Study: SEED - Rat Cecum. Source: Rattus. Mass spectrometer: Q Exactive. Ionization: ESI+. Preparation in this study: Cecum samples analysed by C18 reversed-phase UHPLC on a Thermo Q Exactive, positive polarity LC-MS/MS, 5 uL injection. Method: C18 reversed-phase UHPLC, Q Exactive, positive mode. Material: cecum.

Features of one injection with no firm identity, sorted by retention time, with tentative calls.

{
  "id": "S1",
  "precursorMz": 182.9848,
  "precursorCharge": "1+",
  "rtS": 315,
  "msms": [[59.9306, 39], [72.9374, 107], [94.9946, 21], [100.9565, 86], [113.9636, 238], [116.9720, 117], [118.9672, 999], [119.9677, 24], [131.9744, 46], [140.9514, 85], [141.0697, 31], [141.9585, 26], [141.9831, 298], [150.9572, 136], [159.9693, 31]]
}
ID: Likely inorganic or metal-containing ion. (p = 0.80)

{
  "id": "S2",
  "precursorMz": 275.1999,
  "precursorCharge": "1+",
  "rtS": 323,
  "msms": [[81.0701, 138, "C6H9+ (C12H18O2 lost)"], [88.0759, 145], [95.0856, 183, "C7H11+ (C11H16O2 lost)"], [106.0865, 132], [111.0535, 98], [121.1004, 108, "C9H13+ (C9H14O2 lost)"], [135.1170, 146, "C10H15+ (C8H12O2 lost)"], [257.2657, 105], [275.2000, 999, "C18H27O2+ (precursor)"]]
}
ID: Ion formula probably C18H27O2+. (p = 0.84).
Structure candidates for C18H26O2 [M+H]+, most likely first: CC12CCCC1C1CC=C3OC(=O)CCC3(C)C1CC2 22%; CC12CCCC1C1CCC3OC(=O)C=CC3(C)C1CC2 9%; CC12CCCC1C1CCC=C3OC(=O)CCC3C1CC2 6%; something else 63%

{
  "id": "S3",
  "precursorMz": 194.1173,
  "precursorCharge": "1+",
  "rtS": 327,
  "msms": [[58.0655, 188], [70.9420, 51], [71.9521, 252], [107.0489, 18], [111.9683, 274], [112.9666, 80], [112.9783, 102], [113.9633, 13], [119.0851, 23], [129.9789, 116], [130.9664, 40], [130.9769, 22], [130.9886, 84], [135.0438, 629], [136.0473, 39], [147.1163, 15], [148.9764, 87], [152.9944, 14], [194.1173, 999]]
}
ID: Ion C11H16NO2+, likely [M]+ of C11H16NO2; structure open.
